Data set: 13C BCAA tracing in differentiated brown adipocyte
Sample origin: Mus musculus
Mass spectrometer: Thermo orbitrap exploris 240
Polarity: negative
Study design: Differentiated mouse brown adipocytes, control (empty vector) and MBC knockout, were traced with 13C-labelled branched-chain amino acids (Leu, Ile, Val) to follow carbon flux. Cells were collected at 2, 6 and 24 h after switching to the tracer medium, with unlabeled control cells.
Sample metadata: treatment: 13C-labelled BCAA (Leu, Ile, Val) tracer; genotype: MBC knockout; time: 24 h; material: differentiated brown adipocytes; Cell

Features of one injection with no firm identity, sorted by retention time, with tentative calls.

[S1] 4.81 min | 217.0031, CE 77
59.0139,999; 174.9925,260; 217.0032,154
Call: Precursor loses C2H2O to 174.9925. Low-mass fragments fit 59.0139 C2H3O2-. Candidate ion formulas, none certain: C4H11O6P2- (48% of fragment height).

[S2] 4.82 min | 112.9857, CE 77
68.9958,999 <CF3- loss of CO2>; 112.9855,130 <C2F3O2- precursor>
Call: Likely Trifluoroacetic acid, O=C(O)C(F)(F)F (C2HF3O2, [M-H]-). Likely class: Carboxylic acids and derivatives. (p = 0.82).
Possible structures for C2HF3O2 [M-H]- (probability): Trifluoroacetic acid, O=C(O)C(F)(F)F 82%; other 18%

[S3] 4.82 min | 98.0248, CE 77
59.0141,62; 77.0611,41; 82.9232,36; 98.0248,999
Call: C4H4NO2-; most likely C4H5NO2 as [M-H]-. No structure assigned.

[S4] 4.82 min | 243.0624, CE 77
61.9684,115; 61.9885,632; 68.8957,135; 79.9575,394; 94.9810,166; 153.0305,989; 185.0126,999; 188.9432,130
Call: Tentative composition C9H11N2O6-. Much of the strong signal is not assigned to this ion.

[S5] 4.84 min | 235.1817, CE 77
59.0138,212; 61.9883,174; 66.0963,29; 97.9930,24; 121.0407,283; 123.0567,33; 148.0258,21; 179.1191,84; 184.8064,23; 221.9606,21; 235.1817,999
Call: Precursor loses C4H8 to 179.1191. Low-mass fragments fit 123.0567 C6H7N2O-.

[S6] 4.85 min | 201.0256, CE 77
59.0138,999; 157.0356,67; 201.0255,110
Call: Candidate ion formulas, none certain: C5H13O4S2- (59% of fragment height).

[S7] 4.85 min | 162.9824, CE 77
61.9884,278; 66.0097,43; 68.0255,114; 118.9927,999 <C2F5- loss of CO2>
Call: Tentative composition C3F5O2-. (p = 0.87)

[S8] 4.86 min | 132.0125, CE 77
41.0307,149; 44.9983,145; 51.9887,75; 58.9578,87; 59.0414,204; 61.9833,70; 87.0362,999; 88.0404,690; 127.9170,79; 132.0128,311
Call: Composition C4H6NO2S-; not identified further. This scan alone may not settle the call.
